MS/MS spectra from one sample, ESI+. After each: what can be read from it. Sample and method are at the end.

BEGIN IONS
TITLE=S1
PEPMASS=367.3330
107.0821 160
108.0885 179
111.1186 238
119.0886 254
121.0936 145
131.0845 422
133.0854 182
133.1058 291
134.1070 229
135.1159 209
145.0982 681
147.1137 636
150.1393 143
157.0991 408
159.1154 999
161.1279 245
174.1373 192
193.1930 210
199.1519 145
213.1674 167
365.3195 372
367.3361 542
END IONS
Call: Composition C27H43+; not identified further. A better scan would help confirm this. Much of the strong signal is not assigned to this ion. Eluted at 8.0 min.

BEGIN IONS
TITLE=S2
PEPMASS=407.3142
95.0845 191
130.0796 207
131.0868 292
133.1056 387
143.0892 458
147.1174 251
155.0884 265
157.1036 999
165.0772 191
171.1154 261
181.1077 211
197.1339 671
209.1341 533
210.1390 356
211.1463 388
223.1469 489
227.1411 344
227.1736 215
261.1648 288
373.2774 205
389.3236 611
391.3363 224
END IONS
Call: Low-mass fragments fit 147.1174 C11H15+, 131.0868 C10H11+. No confident formula. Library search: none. Eluted at 8.0 min.

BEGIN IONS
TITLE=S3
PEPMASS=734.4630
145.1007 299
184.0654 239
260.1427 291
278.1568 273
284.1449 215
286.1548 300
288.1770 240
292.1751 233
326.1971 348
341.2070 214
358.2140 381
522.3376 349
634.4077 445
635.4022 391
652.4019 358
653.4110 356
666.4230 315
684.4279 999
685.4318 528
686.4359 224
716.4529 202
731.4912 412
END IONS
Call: Mass differences fit H2O to 716.4529. No confident formula. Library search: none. Eluted at 8.0 min.

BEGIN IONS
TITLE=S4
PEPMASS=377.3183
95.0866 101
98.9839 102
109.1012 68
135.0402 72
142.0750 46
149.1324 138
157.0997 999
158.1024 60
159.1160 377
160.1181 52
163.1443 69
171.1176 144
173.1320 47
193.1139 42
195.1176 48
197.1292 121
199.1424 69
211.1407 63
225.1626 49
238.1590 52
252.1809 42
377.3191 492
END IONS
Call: Composition C28H41+; not identified further. A better scan would help confirm this. Eluted at 8.0 min.

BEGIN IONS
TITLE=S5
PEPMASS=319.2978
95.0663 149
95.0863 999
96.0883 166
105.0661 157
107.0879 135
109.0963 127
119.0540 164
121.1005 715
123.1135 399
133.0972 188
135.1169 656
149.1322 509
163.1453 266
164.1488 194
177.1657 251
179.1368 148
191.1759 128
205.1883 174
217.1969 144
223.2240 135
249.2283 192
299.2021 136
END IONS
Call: Best ion formula, uncertain: C22H39O+. A better scan would help confirm this. Much of the strong signal is not assigned to this ion. Eluted at 8.1 min.

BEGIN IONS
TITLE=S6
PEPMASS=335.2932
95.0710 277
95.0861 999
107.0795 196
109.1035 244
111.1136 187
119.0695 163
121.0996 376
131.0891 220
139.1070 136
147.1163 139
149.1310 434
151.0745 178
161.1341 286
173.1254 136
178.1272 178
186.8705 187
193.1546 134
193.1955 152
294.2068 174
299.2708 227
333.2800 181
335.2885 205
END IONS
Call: Best ion formula, uncertain: C22H39O2+. Much of the strong signal is not assigned to this ion. Eluted at 8.1 min.

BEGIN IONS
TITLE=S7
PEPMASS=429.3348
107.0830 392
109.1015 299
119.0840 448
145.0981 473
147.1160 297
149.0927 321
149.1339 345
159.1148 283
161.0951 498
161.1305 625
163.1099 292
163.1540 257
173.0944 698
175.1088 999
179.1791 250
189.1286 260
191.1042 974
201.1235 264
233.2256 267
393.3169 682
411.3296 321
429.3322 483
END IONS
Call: Composition C28H45O3+; not identified further. A better scan would help confirm this. Much of the strong signal is not assigned to this ion. Eluted at 8.1 min.

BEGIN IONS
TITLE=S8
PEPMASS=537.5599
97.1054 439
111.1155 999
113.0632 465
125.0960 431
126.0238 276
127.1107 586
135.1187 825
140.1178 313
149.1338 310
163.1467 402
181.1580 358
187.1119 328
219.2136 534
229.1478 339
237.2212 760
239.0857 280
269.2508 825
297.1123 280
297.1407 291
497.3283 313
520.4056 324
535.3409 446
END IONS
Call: Best ion formula, uncertain: C36H73O2+. Much of the strong signal is not assigned to this ion. Eluted at 8.2 min.

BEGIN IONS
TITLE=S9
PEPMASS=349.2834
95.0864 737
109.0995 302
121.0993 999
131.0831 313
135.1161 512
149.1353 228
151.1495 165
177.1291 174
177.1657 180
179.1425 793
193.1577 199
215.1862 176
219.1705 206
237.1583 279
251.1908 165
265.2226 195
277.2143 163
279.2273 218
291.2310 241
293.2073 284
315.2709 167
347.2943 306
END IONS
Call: Low-mass fragments fit 151.1495 C11H19+, 95.0864 C7H11+. No confident formula. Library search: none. Eluted at 8.5 min.

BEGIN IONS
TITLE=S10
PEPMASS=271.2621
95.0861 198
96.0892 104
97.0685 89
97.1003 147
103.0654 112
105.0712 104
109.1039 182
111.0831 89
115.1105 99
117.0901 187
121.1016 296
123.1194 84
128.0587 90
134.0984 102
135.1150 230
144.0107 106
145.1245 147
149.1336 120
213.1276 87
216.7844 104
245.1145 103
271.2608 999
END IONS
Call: Composition C17H35O2+; not identified further. Eluted at 8.6 min.

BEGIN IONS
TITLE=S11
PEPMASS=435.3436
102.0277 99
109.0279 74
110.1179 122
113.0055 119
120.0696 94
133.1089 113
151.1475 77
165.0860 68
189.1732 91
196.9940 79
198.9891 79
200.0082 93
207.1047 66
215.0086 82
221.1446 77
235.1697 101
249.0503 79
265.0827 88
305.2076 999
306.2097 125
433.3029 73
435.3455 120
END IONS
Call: Candidate ion formulas, none certain: C22H47N2O6+ 0.15. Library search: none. Eluted at 8.6 min.

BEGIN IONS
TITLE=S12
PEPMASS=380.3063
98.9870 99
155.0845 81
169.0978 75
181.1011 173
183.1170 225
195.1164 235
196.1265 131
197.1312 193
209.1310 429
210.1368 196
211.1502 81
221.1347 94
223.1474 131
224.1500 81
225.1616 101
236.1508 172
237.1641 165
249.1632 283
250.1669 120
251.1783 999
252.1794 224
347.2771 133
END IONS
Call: Candidate ion formulas, none certain: C25H38N3+ 0.28. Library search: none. Eluted at 8.7 min.

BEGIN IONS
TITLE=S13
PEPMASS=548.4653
95.0985 102
105.0745 117
107.0829 121
108.0802 106 C7H10N+
117.0670 123
121.1080 103
122.0962 103 C8H12N+
131.0818 157
145.1031 150
146.1030 119
205.1954 109 C15H25+
243.2159 280
252.2323 640 C16H30NO+
260.2353 999
261.2158 117
261.2383 247
264.2350 125
274.2506 186
275.2459 128
278.2501 342 C18H32NO+
316.2778 111
546.4817 126
END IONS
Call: Best ion formula, uncertain: C34H62NO4+. Eluted at 8.8 min.

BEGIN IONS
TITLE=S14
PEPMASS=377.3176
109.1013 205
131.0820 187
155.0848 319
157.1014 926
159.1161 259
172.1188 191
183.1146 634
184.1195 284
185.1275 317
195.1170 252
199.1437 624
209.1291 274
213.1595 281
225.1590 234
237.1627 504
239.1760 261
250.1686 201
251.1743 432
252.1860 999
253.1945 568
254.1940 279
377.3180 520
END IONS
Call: Low-mass fragments fit 157.1014 C12H13+, 109.1013 C8H13+. No confident formula. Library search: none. Eluted at 9.0 min.

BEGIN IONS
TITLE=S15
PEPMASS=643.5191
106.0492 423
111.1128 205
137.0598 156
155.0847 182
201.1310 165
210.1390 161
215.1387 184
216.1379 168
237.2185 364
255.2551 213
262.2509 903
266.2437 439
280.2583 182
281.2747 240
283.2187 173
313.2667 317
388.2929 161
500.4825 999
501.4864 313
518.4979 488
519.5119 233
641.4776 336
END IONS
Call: Best ion formula, uncertain: C36H72N2O5P+. A better scan would help confirm this. Eluted at 9.2 min.

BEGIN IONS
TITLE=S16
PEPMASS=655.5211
95.0849 338 C7H11+
126.0127 400
145.0560 836
233.2299 563
240.1563 418
251.2385 588 C17H31O+
280.2534 418
281.2760 381
290.2374 418
301.1871 356
307.2256 316
308.2568 523 C19H34NO2+
311.2250 374
311.2546 309
326.2708 330 C19H36NO3+
395.2894 999 C22H39N2O4+
413.3075 752
489.3586 759
652.4583 352
652.5646 516
653.5131 381
655.5240 578 C37H71N2O7+ precursor
END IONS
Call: Best ion formula, uncertain: C37H71N2O7+. A better scan would help confirm this. Eluted at 9.4 min.
Possible structures for C37H70N2O7 [M+H]+ (probability): 26% CC(C)CCCCCCCCCCCC(=O)OC(CCCCCCCCCCCC(C)C)CC(=O)NCC(=O)NC(CO)C(=O)O; 3% NAGlySer 15:0/17:0, CCCCCCCCCCCCCCC(=O)OC(CCCCCCCC)CCCCCCCC(=O)NCC(=O)NC(CO)C(=O)O; 71% other

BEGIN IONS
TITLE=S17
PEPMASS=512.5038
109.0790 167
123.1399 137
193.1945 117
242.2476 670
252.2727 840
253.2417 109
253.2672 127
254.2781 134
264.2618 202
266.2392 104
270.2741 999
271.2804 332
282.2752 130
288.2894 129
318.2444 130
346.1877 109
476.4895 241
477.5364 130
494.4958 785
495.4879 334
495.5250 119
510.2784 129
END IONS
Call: Composition C32H66NO3+; not identified further. Much of the strong signal is not assigned to this ion. Eluted at 9.4 min.

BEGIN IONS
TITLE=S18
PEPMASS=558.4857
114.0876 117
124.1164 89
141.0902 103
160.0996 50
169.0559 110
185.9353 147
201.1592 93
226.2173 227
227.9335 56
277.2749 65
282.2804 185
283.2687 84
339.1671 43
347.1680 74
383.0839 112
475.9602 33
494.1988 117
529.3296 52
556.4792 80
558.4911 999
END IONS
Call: Composition C34H65NNaO3+; not identified further. Another ion of the same compound would help confirm this. Eluted at 9.5 min.

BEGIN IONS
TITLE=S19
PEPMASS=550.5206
97.0626 45
104.0575 43
105.0750 54
108.0820 38
119.0820 49
122.0740 41
122.0939 81
135.1161 37
173.0883 45
195.0182 36
247.2408 44 C18H31+
248.2733 46
256.2605 50
265.2821 44
276.2280 74
276.2693 999 C19H34N+
277.2721 214
294.2767 276
296.2938 39
345.1147 41
494.0072 68
514.5059 54
END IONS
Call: A weak lead: Cer 35:2;O2, C35H67NO3, [M+H]+. Eluted at 9.8 min.

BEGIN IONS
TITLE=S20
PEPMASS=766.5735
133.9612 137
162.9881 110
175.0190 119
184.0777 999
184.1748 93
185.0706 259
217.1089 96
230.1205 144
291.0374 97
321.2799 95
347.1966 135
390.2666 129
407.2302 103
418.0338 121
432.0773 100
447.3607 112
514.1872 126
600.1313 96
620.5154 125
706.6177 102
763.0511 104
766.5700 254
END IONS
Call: Best ion formula, uncertain: C44H81NO7P+. Much of the strong signal is not assigned to this ion. Eluted at 10.1 min.

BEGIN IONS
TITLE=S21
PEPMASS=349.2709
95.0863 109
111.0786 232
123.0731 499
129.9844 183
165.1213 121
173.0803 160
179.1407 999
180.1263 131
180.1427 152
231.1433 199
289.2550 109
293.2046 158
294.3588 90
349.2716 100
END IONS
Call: Composition C22H37O3+; not identified further. A better scan would help confirm this. Much of the strong signal is not assigned to this ion. Eluted at 11.7 min.

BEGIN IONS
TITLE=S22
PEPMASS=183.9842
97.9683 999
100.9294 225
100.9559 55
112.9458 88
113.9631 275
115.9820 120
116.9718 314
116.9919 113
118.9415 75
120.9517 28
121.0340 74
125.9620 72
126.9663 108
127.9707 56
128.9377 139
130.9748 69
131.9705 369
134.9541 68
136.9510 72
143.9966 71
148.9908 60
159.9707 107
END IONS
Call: Reads as inorganic or metal-containing ion. Eluted at 12.8 min.

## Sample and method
Source: Oculina patagonica
Instrument: maXis
Run details: setting: 28 °C; material: coral tissue; treatment: coral with the two vibrios in the same membrane; method: C18 reversed phase, ESI positive, maXis Q-TOF
Title: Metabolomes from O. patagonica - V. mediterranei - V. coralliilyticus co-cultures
